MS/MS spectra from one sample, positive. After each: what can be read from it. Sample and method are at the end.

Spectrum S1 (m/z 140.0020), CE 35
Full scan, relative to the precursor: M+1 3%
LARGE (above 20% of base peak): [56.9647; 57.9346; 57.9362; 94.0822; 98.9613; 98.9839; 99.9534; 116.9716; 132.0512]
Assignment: Reads as inorganic or metal-containing ion. Observed at 10.3 min.

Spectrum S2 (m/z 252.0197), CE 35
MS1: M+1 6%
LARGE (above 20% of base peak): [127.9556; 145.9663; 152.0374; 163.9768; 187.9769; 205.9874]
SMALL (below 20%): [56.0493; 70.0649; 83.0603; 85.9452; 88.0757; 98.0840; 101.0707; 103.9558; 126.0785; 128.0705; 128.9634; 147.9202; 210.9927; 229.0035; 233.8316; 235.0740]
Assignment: Likely iron adduct ion: FeC9H12N2O3+. Observed at 10.3 min.

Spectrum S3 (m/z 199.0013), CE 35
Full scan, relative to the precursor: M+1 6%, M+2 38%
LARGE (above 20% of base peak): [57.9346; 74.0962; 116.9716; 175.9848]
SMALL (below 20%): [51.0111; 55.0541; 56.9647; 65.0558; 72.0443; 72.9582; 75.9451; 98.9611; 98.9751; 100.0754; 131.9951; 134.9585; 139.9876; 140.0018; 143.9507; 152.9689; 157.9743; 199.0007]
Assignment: Reads as inorganic or metal-containing ion. Observed at 10.3 min.

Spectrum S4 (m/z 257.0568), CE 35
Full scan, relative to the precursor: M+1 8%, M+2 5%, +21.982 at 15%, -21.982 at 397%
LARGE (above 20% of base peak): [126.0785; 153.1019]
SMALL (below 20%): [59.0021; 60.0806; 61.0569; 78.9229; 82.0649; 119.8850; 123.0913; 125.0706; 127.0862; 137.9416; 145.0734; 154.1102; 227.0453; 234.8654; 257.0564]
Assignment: Fragments with one fitting formula: 153.1019 C8H13N2O+, 127.0862 C6H11N2O+, 125.0706 C6H9N2O+, 123.0913 C7H11N2+. Observed at 10.3 min.

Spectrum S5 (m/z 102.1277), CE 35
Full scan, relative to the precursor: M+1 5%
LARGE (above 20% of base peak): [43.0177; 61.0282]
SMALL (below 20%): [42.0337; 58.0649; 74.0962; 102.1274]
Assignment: Ion formula C6H16N+; adduct and structure open. Some main peaks are unassigned, so the spectrum may be mixed. Observed at 10.4 min.

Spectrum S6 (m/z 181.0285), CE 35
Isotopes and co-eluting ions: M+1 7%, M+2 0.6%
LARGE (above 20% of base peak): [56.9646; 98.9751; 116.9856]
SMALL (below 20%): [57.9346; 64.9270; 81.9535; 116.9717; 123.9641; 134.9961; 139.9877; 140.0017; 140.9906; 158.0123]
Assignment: Reads as inorganic or metal-containing ion. Observed at 10.4 min.

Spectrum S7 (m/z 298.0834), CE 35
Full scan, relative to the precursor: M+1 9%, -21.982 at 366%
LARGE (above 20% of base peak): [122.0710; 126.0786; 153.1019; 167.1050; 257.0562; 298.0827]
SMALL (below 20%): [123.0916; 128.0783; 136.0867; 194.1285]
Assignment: Fragments with one fitting formula: 153.1019 C8H13N2O+, 136.0867 C7H10N3+, 122.0710 C6H8N3+. Observed at 10.4 min.

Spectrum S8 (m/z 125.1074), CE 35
LARGE (above 20% of base peak): [61.0917; 69.0445 [C3H5N2+]; 110.0836; 125.1071 [precursor]]
SMALL (below 20%): [42.0338 [C2H4N+]; 57.0699 [C4H9+]; 60.9345; 61.0823; 109.0758 [C6H9N2+]]
Assignment: Ion formula C7H13N2+; adduct and structure open. Likely class: Azoles. The spectrum may be mixed. Observed at 10.4 min.

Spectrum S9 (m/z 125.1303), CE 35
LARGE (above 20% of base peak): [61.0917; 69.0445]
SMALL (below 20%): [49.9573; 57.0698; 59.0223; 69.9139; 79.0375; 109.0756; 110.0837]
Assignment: No annotation. Observed at 10.4 min.

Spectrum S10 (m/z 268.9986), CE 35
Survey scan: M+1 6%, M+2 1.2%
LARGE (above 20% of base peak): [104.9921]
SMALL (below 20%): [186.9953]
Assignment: Likely salt cluster ion: C6H9O6Na4+. Observed at 10.4 min.

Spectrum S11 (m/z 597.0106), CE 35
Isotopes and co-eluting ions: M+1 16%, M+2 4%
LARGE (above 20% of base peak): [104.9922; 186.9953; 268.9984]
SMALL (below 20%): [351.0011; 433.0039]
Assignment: Likely salt cluster ion: C14H21O14Na8+. Observed at 10.5 min.

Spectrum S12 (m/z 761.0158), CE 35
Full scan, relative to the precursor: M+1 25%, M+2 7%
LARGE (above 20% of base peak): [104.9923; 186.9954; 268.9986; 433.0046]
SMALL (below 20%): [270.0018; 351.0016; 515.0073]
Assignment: Likely salt cluster ion: C18H27O18Na10+. Observed at 10.5 min.

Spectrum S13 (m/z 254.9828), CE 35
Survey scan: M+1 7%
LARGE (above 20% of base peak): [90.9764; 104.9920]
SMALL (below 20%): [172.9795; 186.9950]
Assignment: Likely salt cluster ion: C5H7O6Na4+. Observed at 10.5 min.

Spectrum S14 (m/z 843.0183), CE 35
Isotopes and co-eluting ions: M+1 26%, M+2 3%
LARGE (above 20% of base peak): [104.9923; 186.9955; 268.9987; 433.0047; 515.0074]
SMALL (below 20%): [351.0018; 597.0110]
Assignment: Likely salt cluster ion: C20H30O20Na11+. Observed at 10.5 min.

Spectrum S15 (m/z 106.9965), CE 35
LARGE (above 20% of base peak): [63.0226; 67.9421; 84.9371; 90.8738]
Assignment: Reads as inorganic or metal-containing ion. Observed at 10.5 min.

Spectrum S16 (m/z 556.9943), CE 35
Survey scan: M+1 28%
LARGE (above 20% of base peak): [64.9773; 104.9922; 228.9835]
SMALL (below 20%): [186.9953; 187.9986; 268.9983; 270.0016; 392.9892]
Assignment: Reads as inorganic or metal-containing ion. Observed at 10.5 min.

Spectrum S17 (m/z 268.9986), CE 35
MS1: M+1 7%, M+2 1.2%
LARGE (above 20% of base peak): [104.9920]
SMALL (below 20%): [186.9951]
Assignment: Likely salt cluster ion: C6H9O6Na4+. Observed at 10.5 min.

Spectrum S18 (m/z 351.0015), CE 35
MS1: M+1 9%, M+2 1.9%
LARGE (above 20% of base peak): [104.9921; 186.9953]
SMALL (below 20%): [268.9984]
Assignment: Likely salt cluster ion: C8H12O8Na5+. Observed at 10.6 min.

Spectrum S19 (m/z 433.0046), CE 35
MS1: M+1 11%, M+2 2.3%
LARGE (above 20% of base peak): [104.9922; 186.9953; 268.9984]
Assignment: Likely salt cluster ion: C10H15O10Na6+. Observed at 10.6 min.

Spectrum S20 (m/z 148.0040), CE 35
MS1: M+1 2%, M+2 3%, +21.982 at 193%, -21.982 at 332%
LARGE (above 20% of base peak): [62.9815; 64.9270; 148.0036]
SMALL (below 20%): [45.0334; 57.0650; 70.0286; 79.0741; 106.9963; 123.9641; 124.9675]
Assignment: Ion formula C2H7NNaO3S+; adduct and structure open. Another ion of the same compound would help confirm this. Some main peaks are unassigned, so the spectrum may be mixed. Observed at 10.6 min.

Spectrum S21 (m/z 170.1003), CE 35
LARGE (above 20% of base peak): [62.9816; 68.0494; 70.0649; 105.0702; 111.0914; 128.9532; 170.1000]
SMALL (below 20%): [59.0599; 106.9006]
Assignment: Fragments with one fitting formula: 70.0649 C4H8N+, 68.0494 C4H6N+, 59.0599 C2H7N2+. Often a marker: 70.0649 (proline immonium); isomers are possible. The spectrum may be mixed. Observed at 10.6 min.

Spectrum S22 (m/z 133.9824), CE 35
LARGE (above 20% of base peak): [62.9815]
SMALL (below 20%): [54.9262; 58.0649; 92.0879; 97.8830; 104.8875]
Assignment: Reads as inorganic or metal-containing ion. Observed at 10.6 min.

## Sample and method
Sample origin: Homo sapiens
Mass spectrometer: Thermo Orbitrap Fusion Lumos Tribrid
Study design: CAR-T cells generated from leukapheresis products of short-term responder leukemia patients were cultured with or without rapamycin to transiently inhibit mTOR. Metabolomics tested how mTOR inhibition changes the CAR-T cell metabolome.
Treatment: rapamycin (mTOR inhibitor)
Method: HILIC positive mode
Health: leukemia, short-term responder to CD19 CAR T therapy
Material: CAR-T cells
Title: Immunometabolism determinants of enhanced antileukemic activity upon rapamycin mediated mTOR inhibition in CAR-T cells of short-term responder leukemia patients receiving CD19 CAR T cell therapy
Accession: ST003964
